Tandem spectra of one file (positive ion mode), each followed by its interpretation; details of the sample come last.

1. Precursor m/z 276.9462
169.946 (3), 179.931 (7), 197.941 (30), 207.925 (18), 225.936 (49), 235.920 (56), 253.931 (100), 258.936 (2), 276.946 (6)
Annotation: Likely inorganic or metal-containing ion. Estimated probability 0.80. Retention 0.6 min.

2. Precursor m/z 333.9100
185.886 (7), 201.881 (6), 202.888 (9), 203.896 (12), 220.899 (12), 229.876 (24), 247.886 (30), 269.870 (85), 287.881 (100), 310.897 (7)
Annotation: Likely inorganic or metal-containing ion. Estimated probability 0.80. Retention 0.6 min.

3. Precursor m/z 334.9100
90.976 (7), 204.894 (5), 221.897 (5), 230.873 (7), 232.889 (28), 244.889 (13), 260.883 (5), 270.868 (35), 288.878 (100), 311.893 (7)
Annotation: Likely inorganic or metal-containing ion. Estimated probability 0.80. Retention 0.6 min.

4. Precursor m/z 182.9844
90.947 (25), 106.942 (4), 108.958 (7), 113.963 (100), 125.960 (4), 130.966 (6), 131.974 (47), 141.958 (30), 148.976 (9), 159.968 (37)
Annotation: Probably not a sample metabolite as such: iron adduct ion, FeC5H7N2O2+. Estimated probability 0.91. Retention 0.5 min.

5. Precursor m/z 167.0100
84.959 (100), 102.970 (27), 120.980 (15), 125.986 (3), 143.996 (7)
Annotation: Probably not a sample metabolite as such: calcium adduct ion, CaC3H8N2O2Na+. Estimated probability 0.86. Retention 0.5 min.

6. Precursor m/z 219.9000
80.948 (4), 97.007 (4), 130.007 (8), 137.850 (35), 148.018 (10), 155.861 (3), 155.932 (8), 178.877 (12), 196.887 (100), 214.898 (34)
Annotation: Likely inorganic or metal-containing ion. Estimated probability 0.80. Retention 0.7 min.

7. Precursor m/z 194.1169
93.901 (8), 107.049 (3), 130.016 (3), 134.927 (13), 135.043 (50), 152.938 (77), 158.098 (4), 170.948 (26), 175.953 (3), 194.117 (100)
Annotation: Tentative composition C11H16NO2+. Retention 0.7 min.

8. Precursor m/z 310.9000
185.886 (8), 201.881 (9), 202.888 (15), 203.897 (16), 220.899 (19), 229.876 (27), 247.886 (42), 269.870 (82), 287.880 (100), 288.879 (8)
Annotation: Likely inorganic or metal-containing ion. Estimated probability 0.65. Retention 0.6 min.

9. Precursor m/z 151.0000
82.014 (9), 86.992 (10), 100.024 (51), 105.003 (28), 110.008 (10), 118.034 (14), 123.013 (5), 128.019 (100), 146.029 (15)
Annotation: Probably not a sample metabolite as such: magnesium adduct ion, MgC3H8O3Cl+. Estimated probability 0.51. Retention 0.6 min.

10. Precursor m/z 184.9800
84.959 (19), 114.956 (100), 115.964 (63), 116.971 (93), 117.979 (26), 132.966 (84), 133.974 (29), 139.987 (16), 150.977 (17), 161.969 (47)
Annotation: Likely inorganic or metal-containing ion. Estimated probability 0.80. Retention 0.7 min.

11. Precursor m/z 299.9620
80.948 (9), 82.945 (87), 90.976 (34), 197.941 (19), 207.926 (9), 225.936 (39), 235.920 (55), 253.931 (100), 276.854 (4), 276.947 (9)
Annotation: Likely inorganic or metal-containing ion. Estimated probability 0.80. Retention 0.6 min.

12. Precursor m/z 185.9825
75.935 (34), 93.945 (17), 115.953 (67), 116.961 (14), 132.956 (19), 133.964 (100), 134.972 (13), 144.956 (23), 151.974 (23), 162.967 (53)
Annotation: Likely inorganic or metal-containing ion. Estimated probability 0.80. Retention 0.6 min.

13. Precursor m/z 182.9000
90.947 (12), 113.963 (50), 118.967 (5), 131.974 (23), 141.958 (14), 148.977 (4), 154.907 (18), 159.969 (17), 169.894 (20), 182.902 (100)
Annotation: Likely inorganic or metal-containing ion. Estimated probability 0.80. Retention 0.6 min.

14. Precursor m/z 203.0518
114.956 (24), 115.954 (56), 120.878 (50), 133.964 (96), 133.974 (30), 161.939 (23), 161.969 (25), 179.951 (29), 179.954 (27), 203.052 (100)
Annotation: Tentative composition C6H12NaO6+. The call may need more than this one scan. Much of the strong signal is not assigned to this ion. Retention 0.7 min.

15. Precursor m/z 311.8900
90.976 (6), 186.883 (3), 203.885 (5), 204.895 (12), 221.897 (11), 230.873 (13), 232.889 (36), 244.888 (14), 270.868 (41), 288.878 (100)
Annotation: Likely inorganic or metal-containing ion. Estimated probability 0.80. Retention 0.6 min.

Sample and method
Source given for the study: environmental samples
Mass spectrometer: Q Exactive
Study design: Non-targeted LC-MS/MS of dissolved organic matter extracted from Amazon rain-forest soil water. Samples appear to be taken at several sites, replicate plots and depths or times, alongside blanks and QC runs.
Run details: material: soil dissolved organic matter; method: C18 reverse phase, positive mode, Q Exactive; setting: Amazon rain-forest soil; extract: solid phase extraction (PPL), methanol
Title: Soil DOM
